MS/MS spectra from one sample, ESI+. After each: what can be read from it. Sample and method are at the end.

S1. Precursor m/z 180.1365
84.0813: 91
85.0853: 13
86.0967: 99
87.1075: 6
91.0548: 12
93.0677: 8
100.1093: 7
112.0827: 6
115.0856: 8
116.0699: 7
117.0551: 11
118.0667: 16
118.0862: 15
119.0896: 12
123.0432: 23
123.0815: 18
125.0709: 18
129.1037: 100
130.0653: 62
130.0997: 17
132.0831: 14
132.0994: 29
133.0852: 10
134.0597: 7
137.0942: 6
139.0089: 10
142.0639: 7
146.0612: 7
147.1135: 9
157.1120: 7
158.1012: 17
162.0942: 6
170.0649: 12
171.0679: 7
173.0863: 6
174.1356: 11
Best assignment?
By mass alone: 86.0967 C5H12N+, 84.0813 C5H10N+. Possible markers: 86.0967 (leucine or isoleucine immonium), 84.0813 (lysine or pipecolate immonium). It comes off at 1.0 min.

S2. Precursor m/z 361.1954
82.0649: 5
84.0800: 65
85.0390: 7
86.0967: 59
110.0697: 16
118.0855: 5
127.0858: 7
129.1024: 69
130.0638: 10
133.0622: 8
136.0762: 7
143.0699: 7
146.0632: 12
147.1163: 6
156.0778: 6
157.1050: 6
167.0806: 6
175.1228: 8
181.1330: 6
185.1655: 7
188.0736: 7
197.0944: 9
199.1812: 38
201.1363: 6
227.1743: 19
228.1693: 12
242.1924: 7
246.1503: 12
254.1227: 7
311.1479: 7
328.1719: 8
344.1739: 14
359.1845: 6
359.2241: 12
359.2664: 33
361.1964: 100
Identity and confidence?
Candidate ion formulas, none certain: C20H29N2O2S+ (score 0.10, explains 54%). By mass alone: 118.0855 C5H12NO2+, 86.0967 C5H12N+, 85.0390 C3H5N2O+, 84.0800 C5H10N+, 82.0649 C5H8N+. Possible markers: 86.0967 (leucine or isoleucine immonium), 84.0800 (lysine or pipecolate immonium). It comes off at 1.0 min.

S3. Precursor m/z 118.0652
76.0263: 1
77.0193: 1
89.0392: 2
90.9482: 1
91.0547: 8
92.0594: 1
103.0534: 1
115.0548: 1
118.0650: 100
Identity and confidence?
Ion formula C8H8N+; adduct and structure open. A better scan would help confirm this. Estimated probability 0.98. It comes off at 1.1 min.
Peak assignments: 89.0392 = C7H5+ (CH3N lost) | 91.0547 = C7H7+ (HCN lost) | 118.0650 = C8H8N+ precursor

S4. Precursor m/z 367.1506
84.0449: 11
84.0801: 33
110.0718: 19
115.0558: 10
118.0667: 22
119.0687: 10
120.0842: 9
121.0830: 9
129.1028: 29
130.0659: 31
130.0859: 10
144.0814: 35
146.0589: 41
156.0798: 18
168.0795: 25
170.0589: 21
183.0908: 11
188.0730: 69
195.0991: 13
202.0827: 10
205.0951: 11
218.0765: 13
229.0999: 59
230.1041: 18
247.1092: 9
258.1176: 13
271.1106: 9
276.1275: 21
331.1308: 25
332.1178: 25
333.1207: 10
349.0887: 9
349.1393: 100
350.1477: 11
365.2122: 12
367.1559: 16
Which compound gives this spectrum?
Ion formula C17H23N2O7+; adduct and structure open. A better scan would help confirm this. It comes off at 1.2 min.

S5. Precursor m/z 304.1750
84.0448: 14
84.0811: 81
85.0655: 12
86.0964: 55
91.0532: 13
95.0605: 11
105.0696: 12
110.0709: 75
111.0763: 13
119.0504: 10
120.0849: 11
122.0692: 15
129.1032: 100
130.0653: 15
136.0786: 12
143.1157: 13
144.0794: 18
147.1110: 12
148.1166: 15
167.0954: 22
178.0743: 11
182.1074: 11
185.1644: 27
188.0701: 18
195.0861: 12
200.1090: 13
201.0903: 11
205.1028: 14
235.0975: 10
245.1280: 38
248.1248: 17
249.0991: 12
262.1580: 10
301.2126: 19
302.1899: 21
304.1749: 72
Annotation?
Best ion formula, uncertain: C14H26NO6+. This spectrum alone may not be enough to confirm it. It comes off at 1.2 min.

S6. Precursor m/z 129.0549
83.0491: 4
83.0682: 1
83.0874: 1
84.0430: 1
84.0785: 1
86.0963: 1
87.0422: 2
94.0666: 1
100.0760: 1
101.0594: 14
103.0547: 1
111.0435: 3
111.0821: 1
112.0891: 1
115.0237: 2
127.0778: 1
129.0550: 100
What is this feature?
Likely formula C6H8O3 ([M+H]+, ion C6H9O3+). A better scan would help confirm this. Estimated probability 0.70. It comes off at 1.2 min.
Chance of each structure for C6H8O3 [M+H]+: 13% 5-hydroxy-4-methylpent-4-ene-2,3-dione, CC(=O)C(=O)C(C)=CO | 7% 5-hydroxy-6-methyl-4H-pyran-3-one, CC1=C(O)CC(=O)CO1 | 5% Furaneol, CC1=C(O)C(=O)C(C)O1 | 75% not listed
Peak assignments: 83.0491 = C5H7O+ (CH2O2 lost) | 101.0594 = C5H9O2+ (CO lost) | 111.0435 = C6H7O2+ (H2O lost) | 129.0550 = C6H9O3+ precursor

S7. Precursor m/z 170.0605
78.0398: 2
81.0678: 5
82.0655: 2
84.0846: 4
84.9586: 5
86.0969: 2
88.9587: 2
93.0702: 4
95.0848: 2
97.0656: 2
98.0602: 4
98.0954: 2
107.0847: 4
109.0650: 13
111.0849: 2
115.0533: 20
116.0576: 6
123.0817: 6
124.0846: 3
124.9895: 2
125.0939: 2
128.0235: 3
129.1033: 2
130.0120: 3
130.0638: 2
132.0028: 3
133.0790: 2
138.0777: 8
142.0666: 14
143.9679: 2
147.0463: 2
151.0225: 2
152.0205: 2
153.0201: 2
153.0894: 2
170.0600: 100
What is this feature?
Ion formula C11H8NO+; adduct and structure open. A better scan would help confirm this. It comes off at 1.2 min.

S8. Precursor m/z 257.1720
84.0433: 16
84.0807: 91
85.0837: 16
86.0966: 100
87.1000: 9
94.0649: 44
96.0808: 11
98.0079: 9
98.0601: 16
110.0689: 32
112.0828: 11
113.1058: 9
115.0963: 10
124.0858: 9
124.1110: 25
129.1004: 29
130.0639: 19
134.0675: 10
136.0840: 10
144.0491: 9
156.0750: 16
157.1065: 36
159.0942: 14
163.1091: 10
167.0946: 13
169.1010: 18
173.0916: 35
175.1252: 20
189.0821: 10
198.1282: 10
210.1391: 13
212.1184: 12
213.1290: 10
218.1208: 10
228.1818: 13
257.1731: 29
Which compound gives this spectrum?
By mass alone: 96.0808 C6H10N+, 94.0649 C6H8N+, 86.0966 C5H12N+, 84.0807 C5H10N+. Possible markers: 86.0966 (leucine or isoleucine immonium), 84.0807 (lysine or pipecolate immonium). It comes off at 1.2 min.

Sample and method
Species: Eggerthella lenta
MS platform: maXis
Preparation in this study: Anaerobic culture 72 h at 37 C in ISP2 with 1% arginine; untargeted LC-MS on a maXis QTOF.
This injection: method: maXis; time: 72 h; setting: anaerobic, 37 C; medium: ISP2 with 1% arginine; strain: DSM11863
Study: UCSF E lenta cultures of 30 isolates
